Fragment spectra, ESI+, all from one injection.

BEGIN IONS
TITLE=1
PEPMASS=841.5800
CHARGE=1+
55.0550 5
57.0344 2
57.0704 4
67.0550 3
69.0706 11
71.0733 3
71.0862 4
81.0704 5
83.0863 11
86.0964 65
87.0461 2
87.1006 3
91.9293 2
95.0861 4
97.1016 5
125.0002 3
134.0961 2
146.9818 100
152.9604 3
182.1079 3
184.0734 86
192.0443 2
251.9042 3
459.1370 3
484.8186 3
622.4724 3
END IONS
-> Low-mass fragments fit 86.0964 C5H12N+, 83.0863 C6H11+, 81.0704 C6H9+, 69.0706 C5H9+. Observed at 442 s.

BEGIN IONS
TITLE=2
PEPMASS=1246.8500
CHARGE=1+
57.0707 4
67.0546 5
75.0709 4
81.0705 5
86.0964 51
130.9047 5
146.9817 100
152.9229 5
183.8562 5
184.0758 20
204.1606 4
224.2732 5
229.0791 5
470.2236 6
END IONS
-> Low-mass fragments fit 86.0964 C5H12N+, 81.0705 C6H9+. Observed at 446 s.

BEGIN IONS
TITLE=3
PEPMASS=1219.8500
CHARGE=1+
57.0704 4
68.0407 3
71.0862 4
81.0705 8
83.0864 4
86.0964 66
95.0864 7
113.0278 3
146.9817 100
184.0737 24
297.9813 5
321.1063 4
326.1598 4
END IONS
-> Low-mass fragments fit 95.0864 C7H11+, 86.0964 C5H12N+, 81.0705 C6H9+. Observed at 378 s.

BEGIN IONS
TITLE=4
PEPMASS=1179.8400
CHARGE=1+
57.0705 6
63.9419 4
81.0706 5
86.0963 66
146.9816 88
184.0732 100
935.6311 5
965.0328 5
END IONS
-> Low-mass fragments fit 86.0963 C5H12N+, 57.0705 C4H9+. Observed at 411 s.

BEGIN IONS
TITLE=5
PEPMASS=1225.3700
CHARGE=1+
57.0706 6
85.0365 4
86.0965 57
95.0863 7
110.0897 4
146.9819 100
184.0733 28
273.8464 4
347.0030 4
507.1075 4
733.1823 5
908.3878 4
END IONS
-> Low-mass fragments fit 95.0863 C7H11+, 86.0965 C5H12N+, 57.0706 C4H9+. Observed at 452 s.

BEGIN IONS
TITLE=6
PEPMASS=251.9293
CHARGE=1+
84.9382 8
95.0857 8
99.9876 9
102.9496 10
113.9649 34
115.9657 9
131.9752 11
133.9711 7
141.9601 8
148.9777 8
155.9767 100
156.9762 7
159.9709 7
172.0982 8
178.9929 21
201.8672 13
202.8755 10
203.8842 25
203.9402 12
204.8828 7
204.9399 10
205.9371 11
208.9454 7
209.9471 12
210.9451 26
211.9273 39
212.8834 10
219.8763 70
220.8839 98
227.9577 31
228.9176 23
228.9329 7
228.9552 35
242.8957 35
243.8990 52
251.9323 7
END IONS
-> Reads as inorganic or metal-containing ion. Estimated probability 0.80. Observed at 471 s.

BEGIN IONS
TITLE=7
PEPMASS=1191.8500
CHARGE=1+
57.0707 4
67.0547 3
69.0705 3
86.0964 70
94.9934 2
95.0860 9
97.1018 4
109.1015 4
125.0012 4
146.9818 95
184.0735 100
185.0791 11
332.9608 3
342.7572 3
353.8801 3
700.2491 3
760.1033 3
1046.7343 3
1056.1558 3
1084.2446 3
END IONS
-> Low-mass fragments fit 95.0860 C7H11+, 86.0964 C5H12N+. Observed at 436 s.

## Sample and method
Species: Homo sapiens
Mass spectrometer: Q Exactive
Preparation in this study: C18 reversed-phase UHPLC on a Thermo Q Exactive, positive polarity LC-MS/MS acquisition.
Material: blood plasma
Method: C18 RP-UHPLC, positive mode, Q Exactive
Study: ONR HumanStudy
Repository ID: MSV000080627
